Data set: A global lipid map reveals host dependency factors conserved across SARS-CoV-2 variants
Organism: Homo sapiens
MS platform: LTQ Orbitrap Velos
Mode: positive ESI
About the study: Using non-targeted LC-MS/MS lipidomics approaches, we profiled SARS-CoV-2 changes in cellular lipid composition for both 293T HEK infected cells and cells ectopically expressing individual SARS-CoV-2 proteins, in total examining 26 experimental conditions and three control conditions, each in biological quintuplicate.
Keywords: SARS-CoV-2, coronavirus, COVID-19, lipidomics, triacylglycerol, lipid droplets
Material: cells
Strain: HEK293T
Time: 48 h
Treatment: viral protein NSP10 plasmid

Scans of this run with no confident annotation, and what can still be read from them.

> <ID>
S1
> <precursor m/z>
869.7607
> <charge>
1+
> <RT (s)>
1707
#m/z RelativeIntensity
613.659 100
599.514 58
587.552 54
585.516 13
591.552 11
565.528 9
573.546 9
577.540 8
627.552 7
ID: Ion formula C54H102NaO6+; adduct and structure open. This scan alone may not settle the call.

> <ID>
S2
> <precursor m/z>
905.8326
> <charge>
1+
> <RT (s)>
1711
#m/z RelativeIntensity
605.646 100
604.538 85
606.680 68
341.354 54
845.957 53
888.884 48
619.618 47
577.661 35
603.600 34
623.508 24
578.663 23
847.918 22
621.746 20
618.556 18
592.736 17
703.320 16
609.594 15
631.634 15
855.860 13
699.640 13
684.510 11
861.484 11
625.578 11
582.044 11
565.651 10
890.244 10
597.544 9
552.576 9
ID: Best ion formula, uncertain: C56H109N2O6+. Another ion of the same compound would help confirm this.

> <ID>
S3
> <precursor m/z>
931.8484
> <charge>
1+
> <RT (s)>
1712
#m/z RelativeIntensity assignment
871.779 100 C56H103O6+ loss of C2H8N2
913.781 48
914.835 41
607.610 31 C43H77N+•
632.742 28
606.620 22 C40H80NO2+
630.624 20 C42H80NO2+
647.518 16
625.432 16
605.663 16 C42H85O+
846.980 14
874.054 13
629.685 12
561.601 12 C39H77O+
582.756 11
916.998 10
604.553 9 C35H74NO6+
645.673 9
577.305 9
323.333 8 C22H43O+
631.634 8
679.503 7
787.986 7
590.697 7
649.619 7
608.923 6
658.740 6
619.613 6
ID: Best ion formula, uncertain: C58H111N2O6+. Another ion of the same compound would help confirm this. (p = 0.79)

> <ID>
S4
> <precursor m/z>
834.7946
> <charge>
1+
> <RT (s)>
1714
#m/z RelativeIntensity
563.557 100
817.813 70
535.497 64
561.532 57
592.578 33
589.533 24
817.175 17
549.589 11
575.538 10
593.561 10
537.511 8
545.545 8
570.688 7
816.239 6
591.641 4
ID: Best ion formula, uncertain: C53H104NO5+.

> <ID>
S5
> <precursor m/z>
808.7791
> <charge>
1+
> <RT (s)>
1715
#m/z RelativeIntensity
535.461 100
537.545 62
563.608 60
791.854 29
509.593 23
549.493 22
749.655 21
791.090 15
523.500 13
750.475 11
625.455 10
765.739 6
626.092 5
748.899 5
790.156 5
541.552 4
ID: Best ion formula, uncertain: C51H102NO5+. Much of the strong signal is not assigned to this ion.

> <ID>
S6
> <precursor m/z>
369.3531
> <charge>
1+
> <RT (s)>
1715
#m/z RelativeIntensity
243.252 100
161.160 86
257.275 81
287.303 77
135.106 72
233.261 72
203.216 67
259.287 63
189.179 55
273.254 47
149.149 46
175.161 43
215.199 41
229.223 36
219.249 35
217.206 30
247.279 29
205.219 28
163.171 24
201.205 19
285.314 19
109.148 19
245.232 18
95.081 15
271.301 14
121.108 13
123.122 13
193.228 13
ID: Ion formula C27H45+; adduct and structure open. This scan alone may not settle the call. Much of the strong signal is not assigned to this ion.

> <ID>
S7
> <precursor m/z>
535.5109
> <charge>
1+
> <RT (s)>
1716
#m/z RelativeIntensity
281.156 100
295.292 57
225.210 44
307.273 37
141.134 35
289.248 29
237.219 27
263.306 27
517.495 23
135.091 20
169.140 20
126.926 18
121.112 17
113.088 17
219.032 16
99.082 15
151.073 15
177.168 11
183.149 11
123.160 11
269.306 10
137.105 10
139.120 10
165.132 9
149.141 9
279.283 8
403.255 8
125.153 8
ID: Fragments with one fitting formula: 149.141 C5H17N4O+, 99.082 C6H11O+. No formula scored well. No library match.

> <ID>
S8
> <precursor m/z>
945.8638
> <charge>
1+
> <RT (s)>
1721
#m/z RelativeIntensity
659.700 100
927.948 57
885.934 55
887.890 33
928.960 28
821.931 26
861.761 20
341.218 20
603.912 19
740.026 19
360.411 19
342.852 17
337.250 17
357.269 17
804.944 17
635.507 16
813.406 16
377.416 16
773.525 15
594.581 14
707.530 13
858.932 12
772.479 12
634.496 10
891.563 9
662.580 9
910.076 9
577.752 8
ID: Best ion formula, uncertain: C59H113N2O6+. Another ion of the same compound would help confirm this.

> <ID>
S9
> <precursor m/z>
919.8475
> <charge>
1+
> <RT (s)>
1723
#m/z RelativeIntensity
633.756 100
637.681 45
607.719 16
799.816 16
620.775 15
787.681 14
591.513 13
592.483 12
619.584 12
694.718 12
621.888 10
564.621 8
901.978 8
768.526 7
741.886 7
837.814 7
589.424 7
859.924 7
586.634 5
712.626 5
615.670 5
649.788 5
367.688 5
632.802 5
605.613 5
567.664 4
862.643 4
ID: Best ion formula, uncertain: C57H111N2O6+. Another ion of the same compound would help confirm this.

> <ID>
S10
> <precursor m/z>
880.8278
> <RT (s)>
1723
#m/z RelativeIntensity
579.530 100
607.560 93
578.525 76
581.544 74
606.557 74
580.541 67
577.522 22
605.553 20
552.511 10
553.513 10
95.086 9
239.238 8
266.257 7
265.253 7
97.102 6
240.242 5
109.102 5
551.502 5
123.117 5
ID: Ion formula C55H108NO6+; adduct and structure open. What was isolated is the M+2 isotope of that ion.

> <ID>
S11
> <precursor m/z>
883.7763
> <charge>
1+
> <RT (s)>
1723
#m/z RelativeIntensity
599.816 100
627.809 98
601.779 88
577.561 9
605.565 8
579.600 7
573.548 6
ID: Ion formula C55H104NaO6+; adduct and structure open. This scan alone may not settle the call. Much of the strong signal is not assigned to this ion.

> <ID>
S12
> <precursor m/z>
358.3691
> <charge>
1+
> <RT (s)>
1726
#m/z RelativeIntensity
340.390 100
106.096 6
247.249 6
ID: Best ion formula, uncertain: C22H48NO2+.

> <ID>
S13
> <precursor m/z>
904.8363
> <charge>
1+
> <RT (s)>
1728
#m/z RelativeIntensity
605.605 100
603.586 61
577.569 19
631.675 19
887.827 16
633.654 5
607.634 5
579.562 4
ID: Ion formula C57H110NO6+; adduct and structure open. This scan alone may not settle the call.

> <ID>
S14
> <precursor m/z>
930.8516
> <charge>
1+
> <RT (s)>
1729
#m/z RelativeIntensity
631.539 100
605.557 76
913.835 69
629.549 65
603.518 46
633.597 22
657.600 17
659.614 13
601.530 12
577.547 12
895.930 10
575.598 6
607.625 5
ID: Best ion formula, uncertain: C59H112NO6+.

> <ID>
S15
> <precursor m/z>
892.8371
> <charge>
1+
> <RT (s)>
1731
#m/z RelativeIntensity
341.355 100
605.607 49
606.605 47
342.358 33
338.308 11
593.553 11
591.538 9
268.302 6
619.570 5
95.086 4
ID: Ion formula C56H110NO6+; adduct and structure open.

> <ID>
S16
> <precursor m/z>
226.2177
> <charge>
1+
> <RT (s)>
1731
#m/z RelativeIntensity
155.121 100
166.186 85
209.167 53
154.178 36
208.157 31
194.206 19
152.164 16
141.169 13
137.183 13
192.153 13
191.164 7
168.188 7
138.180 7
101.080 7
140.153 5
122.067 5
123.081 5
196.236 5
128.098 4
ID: Best ion formula, uncertain: C14H28NO+. This scan alone may not settle the call. Much of the strong signal is not assigned to this ion.

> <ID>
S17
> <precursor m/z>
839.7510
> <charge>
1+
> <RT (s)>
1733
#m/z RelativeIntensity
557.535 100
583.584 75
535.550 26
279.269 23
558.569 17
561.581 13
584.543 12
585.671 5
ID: Best ion formula, uncertain: C53H100NaO5+. Another ion of the same compound would help confirm this.

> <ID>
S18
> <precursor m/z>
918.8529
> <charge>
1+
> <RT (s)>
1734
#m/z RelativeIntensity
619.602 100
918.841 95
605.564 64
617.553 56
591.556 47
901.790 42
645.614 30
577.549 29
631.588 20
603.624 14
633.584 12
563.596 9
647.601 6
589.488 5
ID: Ion formula C58H112NO6+; adduct and structure open. This scan alone may not settle the call.

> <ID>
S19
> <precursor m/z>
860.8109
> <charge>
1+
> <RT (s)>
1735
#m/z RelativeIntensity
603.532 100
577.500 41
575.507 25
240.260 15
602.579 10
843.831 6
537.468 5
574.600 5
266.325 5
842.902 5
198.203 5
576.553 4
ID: Ion formula C55H106NO5+; adduct and structure open.
